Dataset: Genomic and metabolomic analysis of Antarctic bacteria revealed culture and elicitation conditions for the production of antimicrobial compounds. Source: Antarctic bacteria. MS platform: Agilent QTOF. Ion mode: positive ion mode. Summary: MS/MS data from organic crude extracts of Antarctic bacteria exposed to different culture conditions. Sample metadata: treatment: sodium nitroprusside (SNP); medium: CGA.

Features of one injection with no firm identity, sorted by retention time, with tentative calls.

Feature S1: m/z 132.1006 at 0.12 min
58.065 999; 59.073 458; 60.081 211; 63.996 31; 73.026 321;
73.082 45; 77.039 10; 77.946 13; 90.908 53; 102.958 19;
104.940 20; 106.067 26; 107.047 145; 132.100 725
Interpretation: Losses from the precursor: C3H9N to 73.026. Peaks explained: 60.081 C3H10N+, 58.065 C3H8N+. C6H14NO2+; most likely C6H13NO2 as [M+H]+. No structure assigned.
Chance of each structure for C6H13NO2 [M+H]+: 56% Beta-alanine betaine, C[N+](C)(C)CCC(=O)[O-] | 44% something else

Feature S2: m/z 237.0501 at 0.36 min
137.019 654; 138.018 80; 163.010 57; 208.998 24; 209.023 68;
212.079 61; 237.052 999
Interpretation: Tentative formulas, best first: C10H9N2O5+ (55% of fragment height).

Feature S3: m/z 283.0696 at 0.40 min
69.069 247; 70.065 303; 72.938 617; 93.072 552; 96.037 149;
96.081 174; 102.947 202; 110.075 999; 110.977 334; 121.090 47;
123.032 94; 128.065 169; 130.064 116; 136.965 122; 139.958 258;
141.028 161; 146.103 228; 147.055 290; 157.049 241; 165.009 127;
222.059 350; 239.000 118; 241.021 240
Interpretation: Losses from the precursor: C3H6 to 241.021. Low-mass fragments fit 96.081 C6H10N+, 70.065 C4H8N+, 69.069 C5H9+.
